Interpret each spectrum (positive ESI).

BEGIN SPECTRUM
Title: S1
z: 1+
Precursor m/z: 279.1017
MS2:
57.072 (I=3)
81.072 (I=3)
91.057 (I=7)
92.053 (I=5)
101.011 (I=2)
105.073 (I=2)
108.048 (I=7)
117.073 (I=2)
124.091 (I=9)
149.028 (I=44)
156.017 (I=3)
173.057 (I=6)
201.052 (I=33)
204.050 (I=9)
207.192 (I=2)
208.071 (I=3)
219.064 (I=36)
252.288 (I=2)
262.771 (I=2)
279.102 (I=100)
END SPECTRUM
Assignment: Ion formula probably C10H19N2O5S+. This spectrum alone may not be enough to confirm it. Elutes at 6.2 min.

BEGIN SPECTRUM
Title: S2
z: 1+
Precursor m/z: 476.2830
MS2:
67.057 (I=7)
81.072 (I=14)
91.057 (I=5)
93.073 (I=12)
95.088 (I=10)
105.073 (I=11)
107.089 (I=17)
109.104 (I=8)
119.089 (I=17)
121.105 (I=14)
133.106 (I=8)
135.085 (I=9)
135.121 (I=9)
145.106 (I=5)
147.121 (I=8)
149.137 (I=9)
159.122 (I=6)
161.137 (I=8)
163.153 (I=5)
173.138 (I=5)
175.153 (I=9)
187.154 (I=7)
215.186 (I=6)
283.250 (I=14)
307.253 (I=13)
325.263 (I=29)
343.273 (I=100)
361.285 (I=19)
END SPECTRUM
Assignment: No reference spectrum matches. Tentative formulas, best first: C27H42NO4S+ (43% of fragment height). Elutes at 6.2 min.

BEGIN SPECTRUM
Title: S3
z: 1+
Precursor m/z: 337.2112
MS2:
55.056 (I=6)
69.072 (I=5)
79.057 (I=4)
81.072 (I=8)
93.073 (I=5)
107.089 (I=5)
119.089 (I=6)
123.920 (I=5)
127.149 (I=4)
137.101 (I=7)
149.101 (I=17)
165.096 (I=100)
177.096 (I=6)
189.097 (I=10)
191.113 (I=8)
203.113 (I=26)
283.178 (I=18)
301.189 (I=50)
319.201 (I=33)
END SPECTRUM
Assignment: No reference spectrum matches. No confident formula. Neutral losses: H2O to 319.201, 2 H2O to 301.189. Elutes at 6.2 min.

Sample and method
Organism: Mus musculus
Instrument: Q Exactive
Project: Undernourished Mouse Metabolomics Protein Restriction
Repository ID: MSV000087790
